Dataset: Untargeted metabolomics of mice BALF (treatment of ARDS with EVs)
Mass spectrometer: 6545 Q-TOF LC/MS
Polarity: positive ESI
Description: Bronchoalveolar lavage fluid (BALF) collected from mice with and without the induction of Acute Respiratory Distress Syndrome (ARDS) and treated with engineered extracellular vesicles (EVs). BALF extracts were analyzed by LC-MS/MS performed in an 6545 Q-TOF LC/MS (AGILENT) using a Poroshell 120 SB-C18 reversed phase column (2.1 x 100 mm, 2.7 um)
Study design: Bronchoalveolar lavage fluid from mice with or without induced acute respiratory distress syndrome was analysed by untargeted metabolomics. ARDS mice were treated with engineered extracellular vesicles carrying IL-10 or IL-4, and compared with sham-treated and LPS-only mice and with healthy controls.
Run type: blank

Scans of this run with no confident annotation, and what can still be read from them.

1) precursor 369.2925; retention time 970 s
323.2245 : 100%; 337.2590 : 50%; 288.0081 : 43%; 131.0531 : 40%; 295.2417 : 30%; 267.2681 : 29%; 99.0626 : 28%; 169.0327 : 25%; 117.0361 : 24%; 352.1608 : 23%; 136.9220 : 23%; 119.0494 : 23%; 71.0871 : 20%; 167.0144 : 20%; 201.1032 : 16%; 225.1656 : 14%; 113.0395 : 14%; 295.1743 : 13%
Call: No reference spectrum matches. No formula scored well.

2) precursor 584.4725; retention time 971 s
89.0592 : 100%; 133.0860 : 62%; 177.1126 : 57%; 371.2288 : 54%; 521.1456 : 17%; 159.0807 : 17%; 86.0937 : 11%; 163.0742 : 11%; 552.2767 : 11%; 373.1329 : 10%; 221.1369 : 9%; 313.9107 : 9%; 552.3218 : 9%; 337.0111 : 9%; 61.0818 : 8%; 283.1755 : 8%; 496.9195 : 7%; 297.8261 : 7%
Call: Ion formula probably C30H66NO9+. Confidence 0.58.
Peaks:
  89.0592 = C4H9O2+
  133.0860 = C6H13O3+
  159.0807 = C11H11O+
  177.1126 = C8H17O4+
  283.1755 = C12H27O7+
  371.2288 = C16H35O9+
Chance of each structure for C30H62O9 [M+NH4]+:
  CCCCCCCCCCCCCCOCCOCCOCCOCCOCCOCCOCCOCCO 48%
  none of these 52%

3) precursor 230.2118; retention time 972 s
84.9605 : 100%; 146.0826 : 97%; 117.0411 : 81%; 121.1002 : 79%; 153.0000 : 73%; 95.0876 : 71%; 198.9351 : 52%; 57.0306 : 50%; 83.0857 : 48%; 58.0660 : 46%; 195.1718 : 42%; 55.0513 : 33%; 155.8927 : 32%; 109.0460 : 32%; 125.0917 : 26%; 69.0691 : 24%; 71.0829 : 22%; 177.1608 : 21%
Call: Ion formula probably C13H28NO2+. Some main peaks are unassigned, so the spectrum may be mixed.
